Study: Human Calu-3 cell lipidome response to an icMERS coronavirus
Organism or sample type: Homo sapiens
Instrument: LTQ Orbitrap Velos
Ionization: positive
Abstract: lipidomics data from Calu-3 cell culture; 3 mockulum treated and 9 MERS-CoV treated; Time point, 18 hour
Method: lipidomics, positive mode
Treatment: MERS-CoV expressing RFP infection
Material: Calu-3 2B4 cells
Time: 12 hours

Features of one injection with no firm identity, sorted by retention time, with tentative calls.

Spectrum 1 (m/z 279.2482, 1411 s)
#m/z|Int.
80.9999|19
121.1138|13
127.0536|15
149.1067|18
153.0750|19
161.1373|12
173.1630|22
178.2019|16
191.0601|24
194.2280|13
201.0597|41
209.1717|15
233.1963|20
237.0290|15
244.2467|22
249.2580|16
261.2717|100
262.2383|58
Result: Formula: undetermined. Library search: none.

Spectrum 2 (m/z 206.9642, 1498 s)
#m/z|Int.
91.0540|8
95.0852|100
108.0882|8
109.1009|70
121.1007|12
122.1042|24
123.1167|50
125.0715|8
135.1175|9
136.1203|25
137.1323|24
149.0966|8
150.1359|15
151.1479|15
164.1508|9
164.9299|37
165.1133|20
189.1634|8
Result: Formula: undetermined. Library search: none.

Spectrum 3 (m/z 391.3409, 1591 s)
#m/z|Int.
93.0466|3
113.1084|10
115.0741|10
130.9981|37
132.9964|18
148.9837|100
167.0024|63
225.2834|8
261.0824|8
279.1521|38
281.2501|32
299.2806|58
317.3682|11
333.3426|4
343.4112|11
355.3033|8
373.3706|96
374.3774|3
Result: Ion formula C22H47O5+; adduct and structure open. This scan alone may not settle the call. Some main peaks are unassigned, so the spectrum may be mixed.

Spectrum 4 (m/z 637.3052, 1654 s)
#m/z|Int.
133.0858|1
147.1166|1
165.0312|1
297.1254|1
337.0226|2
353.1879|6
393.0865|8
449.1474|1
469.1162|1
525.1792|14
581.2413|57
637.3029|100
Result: Ranked ion formulas (unconfirmed): C33H51O8P2+ (100% of fragment height). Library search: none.

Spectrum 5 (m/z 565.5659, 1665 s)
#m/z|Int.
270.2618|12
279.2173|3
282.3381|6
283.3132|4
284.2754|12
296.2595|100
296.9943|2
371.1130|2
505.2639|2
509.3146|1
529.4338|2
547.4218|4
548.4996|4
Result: Ion formula probably C36H73N2O2+. This scan alone may not settle the call.

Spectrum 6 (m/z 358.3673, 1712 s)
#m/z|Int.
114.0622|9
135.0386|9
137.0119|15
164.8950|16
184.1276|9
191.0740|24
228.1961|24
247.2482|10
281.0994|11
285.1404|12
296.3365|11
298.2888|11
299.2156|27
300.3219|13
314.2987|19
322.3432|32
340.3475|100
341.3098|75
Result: Ion formula probably C22H48NO2+.

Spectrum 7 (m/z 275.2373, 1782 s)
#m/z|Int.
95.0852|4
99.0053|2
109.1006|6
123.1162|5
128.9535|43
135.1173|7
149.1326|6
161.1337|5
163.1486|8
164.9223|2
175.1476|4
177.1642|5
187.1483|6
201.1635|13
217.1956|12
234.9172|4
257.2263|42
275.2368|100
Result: Neutral losses: H2O to 257.2263. Ion formula C19H31O+; adduct and structure open.

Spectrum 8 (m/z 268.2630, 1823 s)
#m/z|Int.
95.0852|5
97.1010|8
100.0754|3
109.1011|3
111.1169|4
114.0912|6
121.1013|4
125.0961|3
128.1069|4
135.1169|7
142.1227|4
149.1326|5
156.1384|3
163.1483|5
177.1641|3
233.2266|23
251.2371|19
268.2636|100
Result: Neutral losses: NH3 to 251.2371, H2O + NH3 to 233.2266. A weak lead: FA 17:1 amide, C17H33NO, [M+H]+.

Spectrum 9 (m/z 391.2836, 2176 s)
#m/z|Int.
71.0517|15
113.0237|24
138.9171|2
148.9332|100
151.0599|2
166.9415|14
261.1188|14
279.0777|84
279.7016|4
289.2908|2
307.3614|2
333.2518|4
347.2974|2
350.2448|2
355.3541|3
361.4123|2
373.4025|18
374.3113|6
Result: Ion formula probably C24H39O4+. Some main peaks are unassigned, so the spectrum may be mixed.

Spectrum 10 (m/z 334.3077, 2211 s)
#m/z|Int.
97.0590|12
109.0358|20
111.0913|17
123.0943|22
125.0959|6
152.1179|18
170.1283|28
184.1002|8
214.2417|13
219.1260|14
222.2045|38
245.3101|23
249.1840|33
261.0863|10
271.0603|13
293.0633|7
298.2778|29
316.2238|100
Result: Ion formula probably C20H41NNaO+. This ion alone may not settle the call. Some main peaks are unassigned, so the spectrum may be mixed.

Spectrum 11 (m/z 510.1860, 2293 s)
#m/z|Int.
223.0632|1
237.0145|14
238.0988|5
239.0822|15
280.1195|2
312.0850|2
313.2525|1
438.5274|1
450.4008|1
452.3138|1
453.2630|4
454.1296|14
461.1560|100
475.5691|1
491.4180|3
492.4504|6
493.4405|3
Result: Ranked ion formulas (unconfirmed): C26H28N3O8+ (58% of fragment height). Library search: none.

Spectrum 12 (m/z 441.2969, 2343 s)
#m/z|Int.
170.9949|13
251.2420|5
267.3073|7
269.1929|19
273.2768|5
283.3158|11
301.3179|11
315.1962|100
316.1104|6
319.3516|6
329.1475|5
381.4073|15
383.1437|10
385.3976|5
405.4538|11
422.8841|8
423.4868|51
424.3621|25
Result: Ion formula probably C26H42NaO4+.

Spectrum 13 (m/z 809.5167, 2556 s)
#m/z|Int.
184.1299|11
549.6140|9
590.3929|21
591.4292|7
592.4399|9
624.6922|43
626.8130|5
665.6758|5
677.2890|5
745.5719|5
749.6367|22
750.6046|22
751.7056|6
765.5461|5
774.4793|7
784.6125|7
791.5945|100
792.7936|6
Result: Ion formula probably C41H78O13P+. This ion alone may not settle the call. Some main peaks are unassigned, so the spectrum may be mixed.

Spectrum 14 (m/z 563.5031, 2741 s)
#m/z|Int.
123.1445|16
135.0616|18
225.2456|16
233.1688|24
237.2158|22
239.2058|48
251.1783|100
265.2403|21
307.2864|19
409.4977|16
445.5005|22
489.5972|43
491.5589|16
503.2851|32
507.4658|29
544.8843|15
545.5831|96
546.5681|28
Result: Ion formula C36H67O4+; adduct and structure open. This scan alone may not settle the call. Some main peaks are unassigned, so the spectrum may be mixed.

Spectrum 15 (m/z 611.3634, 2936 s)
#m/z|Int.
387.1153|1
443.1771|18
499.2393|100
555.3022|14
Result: Neutral losses: C4H8 to 555.3022. Ion formula probably C40H52O3P+. Class: Benzene and substituted derivatives.
Chance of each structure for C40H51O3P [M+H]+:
  CC(C)(C)c1ccc(OP(Oc2ccc(-c3ccccc3)cc2)Oc2ccc(C(C)(C)C)cc2C(C)(C)C)c(C(C)(C)C)c1 (in silico), p=0.10
  none of these, p=0.90

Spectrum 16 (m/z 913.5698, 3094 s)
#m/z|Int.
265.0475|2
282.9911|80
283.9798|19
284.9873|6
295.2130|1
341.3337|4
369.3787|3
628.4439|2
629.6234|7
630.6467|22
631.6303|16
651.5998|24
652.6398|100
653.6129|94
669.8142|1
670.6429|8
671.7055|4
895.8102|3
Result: Ion formula probably C47H85NaO13P+. The selected precursor is its M+2 isotope peak.

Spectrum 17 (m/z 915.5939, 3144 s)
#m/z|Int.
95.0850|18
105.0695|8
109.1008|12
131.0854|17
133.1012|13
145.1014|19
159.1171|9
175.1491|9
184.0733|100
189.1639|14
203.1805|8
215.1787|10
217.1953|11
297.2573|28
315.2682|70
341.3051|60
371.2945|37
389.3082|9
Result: By mass alone: 145.1014 C11H13+, 133.1012 C10H13+, 131.0854 C10H11+, 109.1008 C8H13+, 95.0850 C7H11+. Formula: undetermined. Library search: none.

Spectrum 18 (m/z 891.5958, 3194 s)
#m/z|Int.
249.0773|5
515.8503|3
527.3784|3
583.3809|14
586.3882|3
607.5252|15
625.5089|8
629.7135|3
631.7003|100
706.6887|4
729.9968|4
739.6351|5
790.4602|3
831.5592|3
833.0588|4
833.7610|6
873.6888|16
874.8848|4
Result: Ion formula probably C47H88O13P+. This scan alone may not settle the call. Some main peaks are unassigned, so the spectrum may be mixed.

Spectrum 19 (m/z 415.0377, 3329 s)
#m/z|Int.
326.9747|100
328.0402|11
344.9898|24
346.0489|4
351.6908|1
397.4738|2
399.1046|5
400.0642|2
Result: Reads as inorganic or metal-containing ion.

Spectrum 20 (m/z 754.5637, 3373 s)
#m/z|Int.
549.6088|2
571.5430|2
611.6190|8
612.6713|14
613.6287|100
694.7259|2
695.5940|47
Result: Ion formula probably C43H79NO7P+. The selected precursor is its M+2 isotope peak.

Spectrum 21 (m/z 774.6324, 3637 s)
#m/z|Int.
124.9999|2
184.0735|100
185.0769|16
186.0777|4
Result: A weak lead: PC O-36:1, C44H88NO7P, [M+H]+. This ion alone may not settle the call.

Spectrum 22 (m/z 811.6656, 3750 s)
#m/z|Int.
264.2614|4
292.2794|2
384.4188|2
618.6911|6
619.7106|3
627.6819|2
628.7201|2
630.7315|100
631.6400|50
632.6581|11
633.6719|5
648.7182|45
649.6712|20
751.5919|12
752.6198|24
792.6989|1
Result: Ion formula probably C45H93N2NaO6P+. This scan alone may not settle the call.

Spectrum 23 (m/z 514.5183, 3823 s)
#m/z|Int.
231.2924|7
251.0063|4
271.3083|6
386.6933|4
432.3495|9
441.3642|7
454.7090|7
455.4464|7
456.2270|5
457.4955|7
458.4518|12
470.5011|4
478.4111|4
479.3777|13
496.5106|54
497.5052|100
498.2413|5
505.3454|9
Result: Ion formula probably C32H68NO3+. Some main peaks are unassigned, so the spectrum may be mixed.

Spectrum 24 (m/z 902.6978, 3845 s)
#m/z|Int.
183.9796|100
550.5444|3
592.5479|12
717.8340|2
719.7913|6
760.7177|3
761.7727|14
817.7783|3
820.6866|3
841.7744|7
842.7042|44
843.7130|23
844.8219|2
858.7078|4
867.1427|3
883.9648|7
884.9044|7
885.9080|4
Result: A weak lead: PC O-44:4, C52H98NO7P, [M+Na]+. This ion alone may not settle the call.

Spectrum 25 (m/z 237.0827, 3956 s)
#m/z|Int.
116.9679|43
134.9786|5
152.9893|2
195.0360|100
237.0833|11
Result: Likely calcium adduct ion: CaC8H21O3S+.
